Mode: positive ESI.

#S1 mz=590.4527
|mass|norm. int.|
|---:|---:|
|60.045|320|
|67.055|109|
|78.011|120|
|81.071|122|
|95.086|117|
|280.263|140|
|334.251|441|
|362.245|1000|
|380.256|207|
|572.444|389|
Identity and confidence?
Neutral losses: H2O to 572.444. Formula candidates: C32H65NO6P+, score 0.71; C34H60N3O5+, score 0.28. If right, neutral C32H64NO6P, [M+H]+. If C32H65NO6P+: main product ions: 572.444 C32H63NO5P+, 380.256 C18H39NO5P+, 362.245 C18H37NO4P+, 334.251 C17H37NO3P+, 280.263 C18H34NO+, 95.086 C7H11+, 81.071 C6H9+, 67.055 C5H7+, 60.045 C2H6NO+. RT 7.3 min.

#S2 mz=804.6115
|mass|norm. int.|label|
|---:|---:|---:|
|60.082|32||
|86.097|190|C5H12N+|
|104.107|23||
|125.000|102|C2H6O4P+|
|184.073|1000||
|185.077|32||
|804.611|168|precursor|
Best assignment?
C44H87NO9P+; most likely C44H86NO9P as [M+H]+. No structure assigned. Estimated probability 0.74. RT 7.0 min.

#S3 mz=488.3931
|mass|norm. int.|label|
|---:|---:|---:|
|57.071|482|C4H9+|
|67.055|68|C5H7+|
|74.097|20||
|109.102|105|C8H13+|
|127.112|400|C8H15O+|
|128.115|25||
|327.253|1000|C19H35O4+|
|328.256|123||
Annotation?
Tentative composition C27H54NO6+. RT 7.3 min.

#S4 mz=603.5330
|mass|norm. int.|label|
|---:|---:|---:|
|57.071|175|C4H9+|
|67.055|280|C5H7+|
|69.071|124|C5H9+|
|71.086|186|C5H11+|
|81.070|357|C6H9+|
|83.086|123|C6H11+|
|85.102|143|C6H13+|
|95.086|405|C7H11+|
|109.102|144|C8H13+|
|603.534|1000|precursor|
Annotation?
Tentative composition C39H71O4+. RT 7.4 min.

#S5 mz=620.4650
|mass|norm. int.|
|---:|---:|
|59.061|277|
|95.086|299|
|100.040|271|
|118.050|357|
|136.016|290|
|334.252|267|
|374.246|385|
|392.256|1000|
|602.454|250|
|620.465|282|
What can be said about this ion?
Neutral losses: H2O to 602.454. Small ions: 118.050 C4H8NO3+, 100.040 C4H6NO2+, 95.086 C7H11+, 59.061 C2H7N2+. Formula candidates: C35H62N3O6+, score 0.25. RT 7.7 min.

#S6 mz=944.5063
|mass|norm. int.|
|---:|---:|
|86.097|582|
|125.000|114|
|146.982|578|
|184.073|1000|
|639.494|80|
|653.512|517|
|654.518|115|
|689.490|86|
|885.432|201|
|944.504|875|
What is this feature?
Neutral losses: C3H9N to 885.432. Small ions: 86.097 C5H12N+. RT 7.6 min.

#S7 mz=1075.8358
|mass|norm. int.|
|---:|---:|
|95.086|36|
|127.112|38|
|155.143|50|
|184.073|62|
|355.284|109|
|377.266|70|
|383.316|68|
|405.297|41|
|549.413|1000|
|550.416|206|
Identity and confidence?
Ion formula C62H116NaO12+; adduct and structure open. Much of the strong signal is not assigned to this ion. RT 7.2 min.

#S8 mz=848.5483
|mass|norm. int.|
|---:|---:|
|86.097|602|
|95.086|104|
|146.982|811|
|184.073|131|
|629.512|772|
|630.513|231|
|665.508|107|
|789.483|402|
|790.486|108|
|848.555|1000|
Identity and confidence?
Small ions: 95.086 C7H11+, 86.097 C5H12N+. RT 6.9 min.

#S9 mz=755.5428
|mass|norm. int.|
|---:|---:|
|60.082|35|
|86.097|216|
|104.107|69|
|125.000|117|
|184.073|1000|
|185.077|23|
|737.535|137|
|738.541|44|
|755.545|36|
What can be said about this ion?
Neutral losses: H2O to 737.535. Small ions: 104.107 C5H14NO+, 86.097 C5H12N+. RT 6.9 min.

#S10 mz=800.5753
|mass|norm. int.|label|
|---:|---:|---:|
|67.055|186|C5H7+|
|81.070|197|C6H9+|
|91.055|168|C7H7+|
|93.071|143|C7H9+|
|95.086|145|C7H11+|
|119.086|141|C9H11+|
|184.073|168||
|361.273|1000|C23H37O3+|
|362.276|184||
|502.293|405|C25H45NO7P+|
Identity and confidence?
Tentative composition C44H83NO9P+. Estimated probability 0.54. RT 7.5 min.

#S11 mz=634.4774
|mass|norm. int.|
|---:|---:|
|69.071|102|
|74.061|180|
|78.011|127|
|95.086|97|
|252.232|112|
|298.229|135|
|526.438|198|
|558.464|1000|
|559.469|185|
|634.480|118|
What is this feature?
Small ions: 95.086 C7H11+, 74.061 C3H8NO+, 69.071 C5H9+. Formula candidates: C36H64N3O6+, score 0.49. RT 7.2 min.

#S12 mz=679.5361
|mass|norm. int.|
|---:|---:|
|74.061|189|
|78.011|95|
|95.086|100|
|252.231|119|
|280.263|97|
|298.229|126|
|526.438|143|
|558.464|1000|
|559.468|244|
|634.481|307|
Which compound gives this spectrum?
Neutral losses: C2H7N to 634.481. Small ions: 95.086 C7H11+, 74.061 C3H8NO+. Formula candidates: C36H76N2O7P+, score 0.20. RT 7.3 min.

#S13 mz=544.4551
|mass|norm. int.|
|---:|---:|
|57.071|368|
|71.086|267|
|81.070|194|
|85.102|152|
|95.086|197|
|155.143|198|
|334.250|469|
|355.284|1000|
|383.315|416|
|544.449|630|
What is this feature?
Formula candidates: C31H62NO6+, score 0.59. If C31H62NO6+: assigned ions: 383.315 C23H43O4+, 355.284 C21H39O4+, 155.143 C10H19O+, 95.086 C7H11+, 85.102 C6H13+, 81.070 C6H9+, 71.086 C5H11+, 57.071 C4H9+. RT 7.6 min.

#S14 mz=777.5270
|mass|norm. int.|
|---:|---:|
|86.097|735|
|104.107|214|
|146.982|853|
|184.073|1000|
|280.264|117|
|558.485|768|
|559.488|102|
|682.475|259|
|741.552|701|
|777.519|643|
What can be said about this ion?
Neutral losses: HCl to 741.552. Small ions: 104.107 C5H14NO+, 86.097 C5H12N+. Possible markers: 104.107 (choline). RT 7.3 min.

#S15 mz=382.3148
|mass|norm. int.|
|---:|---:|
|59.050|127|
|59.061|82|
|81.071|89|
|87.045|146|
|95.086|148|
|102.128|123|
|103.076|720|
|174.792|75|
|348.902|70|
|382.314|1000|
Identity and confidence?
Small ions: 102.128 C6H16N+, 95.086 C7H11+, 87.045 C4H7O2+, 81.071 C6H9+, 59.061 C2H7N2+, 59.050 C3H7O+. RT 7.5 min.

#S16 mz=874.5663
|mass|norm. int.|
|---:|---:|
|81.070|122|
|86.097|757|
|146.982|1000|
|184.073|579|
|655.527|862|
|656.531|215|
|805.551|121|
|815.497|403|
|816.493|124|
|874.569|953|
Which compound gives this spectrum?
Neutral losses: C3H9N to 815.497. Small ions: 86.097 C5H12N+, 81.070 C6H9+. RT 7.3 min.

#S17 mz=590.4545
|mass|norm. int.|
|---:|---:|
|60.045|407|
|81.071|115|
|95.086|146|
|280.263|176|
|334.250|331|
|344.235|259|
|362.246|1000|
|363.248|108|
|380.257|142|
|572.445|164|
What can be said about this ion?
Neutral losses: H2O to 572.445. Formula candidates: C32H65NO6P+, score 0.88; C34H60N3O5+, score 0.11. If right, neutral C32H64NO6P, [M+H]+. If C32H65NO6P+: fragment formulas: 572.445 C32H63NO5P+, 380.257 C18H39NO5P+, 362.246 C18H37NO4P+, 344.235 C18H35NO3P+, 334.250 C17H37NO3P+, 280.263 C18H34NO+, 95.086 C7H11+, 81.071 C6H9+, 60.045 C2H6NO+. RT 7.0 min.

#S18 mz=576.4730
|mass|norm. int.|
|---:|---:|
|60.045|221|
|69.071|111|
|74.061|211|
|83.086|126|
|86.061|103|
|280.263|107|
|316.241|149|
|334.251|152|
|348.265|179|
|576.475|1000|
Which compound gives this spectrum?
Small ions: 86.061 C4H8NO+, 83.086 C6H11+, 74.061 C3H8NO+, 69.071 C5H9+, 60.045 C2H6NO+. Formula candidates: C32H67NO5P+, score 0.09. RT 7.5 min.

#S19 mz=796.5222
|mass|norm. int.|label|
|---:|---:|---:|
|60.082|40||
|86.097|302|C5H12N+|
|125.000|85||
|162.956|109|C2H5KO4P+|
|184.074|1000||
|185.077|83||
|737.447|83||
|758.571|61||
|759.575|51||
|796.522|216|precursor|
Identity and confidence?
Probably PC 34:2, C42H80NO8P, as [M+K]+. Another ion of the same compound would help confirm this. Estimated probability 0.84. RT 7.5 min.

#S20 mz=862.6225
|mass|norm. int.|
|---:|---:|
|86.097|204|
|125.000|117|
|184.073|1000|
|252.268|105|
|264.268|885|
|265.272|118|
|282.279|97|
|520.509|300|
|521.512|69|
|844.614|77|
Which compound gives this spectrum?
Small ions: 86.097 C5H12N+. RT 7.0 min.

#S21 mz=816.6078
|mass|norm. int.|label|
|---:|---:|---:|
|60.082|34||
|86.097|169|C5H12N+|
|125.000|103|C2H6O4P+|
|184.073|1000||
|185.077|38||
|758.572|35||
|784.583|66|C44H83NO8P+ (loss of CH4O)|
Annotation?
Tentative composition C45H87NO9P+. RT 7.2 min.

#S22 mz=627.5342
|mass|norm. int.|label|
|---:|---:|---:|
|57.071|167|C4H9+|
|67.055|169|C5H7+|
|71.086|194|C5H11+|
|81.071|227|C6H9+|
|85.102|244|C6H13+|
|91.055|237|C7H7+|
|95.086|230|C7H11+|
|102.128|1000||
|341.305|325|C21H41O3+|
|627.534|581|precursor|
Best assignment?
Tentative composition C41H71O4+. This spectrum alone may not be enough to confirm it. Estimated probability 0.61. RT 7.2 min.

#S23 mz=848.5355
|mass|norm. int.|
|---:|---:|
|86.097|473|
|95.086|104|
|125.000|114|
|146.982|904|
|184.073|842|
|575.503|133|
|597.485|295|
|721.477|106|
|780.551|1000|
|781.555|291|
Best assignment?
Small ions: 95.086 C7H11+, 86.097 C5H12N+. RT 7.5 min.

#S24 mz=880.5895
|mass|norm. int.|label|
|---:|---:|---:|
|67.055|44|C5H7+|
|71.086|29||
|81.071|56|C6H9+|
|86.097|200||
|95.086|58|C7H11+|
|125.000|105|C2H6O4P+|
|184.073|1000||
|185.077|82||
|603.535|204|C39H71O4+|
|604.537|55||
What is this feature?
Ion formula C45H87NO13P+; adduct and structure open. Class: Glycerophospholipids. A better scan would help confirm this. Estimated probability 0.94. RT 7.4 min.

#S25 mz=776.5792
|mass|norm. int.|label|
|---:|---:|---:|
|60.082|29||
|86.097|179|C5H12N+|
|104.107|22||
|125.000|100|C2H6O4P+|
|146.982|20||
|184.073|1000||
|185.077|37||
|776.580|111|precursor|
Best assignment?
C42H83NO9P+; most likely C42H82NO9P as [M+H]+. No structure assigned. Class: Glycerophospholipids. Estimated probability 0.85. RT 7.0 min.

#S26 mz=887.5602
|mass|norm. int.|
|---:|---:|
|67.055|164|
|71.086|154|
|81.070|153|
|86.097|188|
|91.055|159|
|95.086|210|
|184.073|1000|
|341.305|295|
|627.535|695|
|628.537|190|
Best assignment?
Small ions: 95.086 C7H11+, 91.055 C7H7+, 86.097 C5H12N+, 81.070 C6H9+, 71.086 C5H11+, 67.055 C5H7+. Possible markers: 91.055 (benzyl or tropylium). RT 7.2 min.

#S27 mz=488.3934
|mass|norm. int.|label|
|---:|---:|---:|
|57.071|540|C4H9+|
|67.055|57|C5H7+|
|74.097|24||
|109.102|105|C8H13+|
|127.112|399|C8H15O+|
|128.116|22||
|327.253|1000|C19H35O4+|
|328.257|128||
Best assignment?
Tentative composition C27H54NO6+. RT 7.6 min.

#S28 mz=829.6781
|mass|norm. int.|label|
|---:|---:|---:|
|60.082|34||
|86.097|169|C5H12N+|
|104.107|23||
|125.000|100|C2H6O4P+|
|184.073|1000||
|185.077|36||
|829.686|41|precursor|
Which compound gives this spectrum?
Tentative composition C47H94N2O7P+. Estimated probability 0.64. RT 7.4 min.

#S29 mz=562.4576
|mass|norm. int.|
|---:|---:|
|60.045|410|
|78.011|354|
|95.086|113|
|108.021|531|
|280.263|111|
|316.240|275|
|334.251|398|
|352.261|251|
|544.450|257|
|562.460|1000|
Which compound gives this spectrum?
Neutral losses: H2O to 544.450. Small ions: 95.086 C7H11+, 60.045 C2H6NO+. Formula candidates: C31H65NO5P+, score 0.36; C33H60N3O4+, score 0.32. RT 6.9 min.

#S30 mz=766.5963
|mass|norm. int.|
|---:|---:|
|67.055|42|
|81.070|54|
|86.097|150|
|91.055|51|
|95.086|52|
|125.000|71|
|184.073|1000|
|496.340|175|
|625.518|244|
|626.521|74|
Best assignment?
Small ions: 95.086 C7H11+, 91.055 C7H7+, 86.097 C5H12N+, 81.070 C6H9+. RT 7.7 min.

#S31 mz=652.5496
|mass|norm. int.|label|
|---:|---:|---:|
|67.055|445|C5H7+|
|69.071|343|C5H9+|
|71.086|344|C5H11+|
|81.070|423|C6H9+|
|95.086|472|C7H11+|
|339.289|1000|C21H39O3+|
|353.269|518|C21H37O4+|
|495.267|348||
|607.393|323||
|617.514|621|C39H69O5+ (loss of H2O + NH3)|
What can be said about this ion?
Tentative composition C39H74NO6+. RT 7.2 min.

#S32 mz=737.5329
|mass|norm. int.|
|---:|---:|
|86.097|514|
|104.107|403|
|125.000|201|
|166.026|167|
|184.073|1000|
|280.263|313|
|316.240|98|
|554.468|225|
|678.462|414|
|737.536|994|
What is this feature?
Neutral losses: C3H9N to 678.462. Small ions: 104.107 C5H14NO+, 86.097 C5H12N+. Possible markers: 104.107 (choline). RT 7.2 min.

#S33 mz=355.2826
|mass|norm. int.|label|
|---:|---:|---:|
|57.071|408|C4H9+|
|59.050|219|C3H7O+|
|71.086|149|C5H11+|
|85.102|110|C6H13+|
|87.045|103|C4H7O2+|
|95.086|123|C7H11+|
|103.076|1000|C5H11O2+|
|127.112|148|C8H15O+|
|155.143|117|C10H19O+|
|355.284|463|precursor|
What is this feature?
Ion formula C21H39O4+; adduct and structure open. A better scan would help confirm this. Estimated probability 0.96. RT 7.2 min.

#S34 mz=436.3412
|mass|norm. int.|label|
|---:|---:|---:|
|57.071|76|C4H9+|
|71.086|171|C5H11+|
|113.133|22||
|149.023|1000|C8H5O3+|
|150.027|47||
|167.034|175|C8H7O4+|
|279.159|37||
Identity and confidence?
C26H46NO4+; most likely C26H42O4 as [M+NH4]+. No structure assigned. Estimated probability 0.93. RT 7.1 min.
Chance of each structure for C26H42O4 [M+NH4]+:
- Dinonyl phthalate, CCCCCCCCCOC(=O)c1ccccc1C(=O)OCCCCCCCCC, p=0.11
- Octyl decyl phthalate, CCCCCCCCCCOC(=O)c1ccccc1C(=O)OCCCCCCCC, p=0.05
- 1-O-heptyl 2-O-undecyl benzene-1,2-dicarboxylate, CCCCCCCCCCCOC(=O)c1ccccc1C(=O)OCCCCCCC, p=0.04
- bis(2-ethylheptyl) benzene-1,2-dicarboxylate, CCCCCC(CC)COC(=O)c1ccccc1C(=O)OCC(CC)CCCCC, p=0.03
- not listed, p=0.77

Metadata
Species: Homo sapiens
Sample: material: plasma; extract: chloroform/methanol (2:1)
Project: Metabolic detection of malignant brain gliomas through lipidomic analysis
Tags: Malignant brain gliomas, Lipidomics
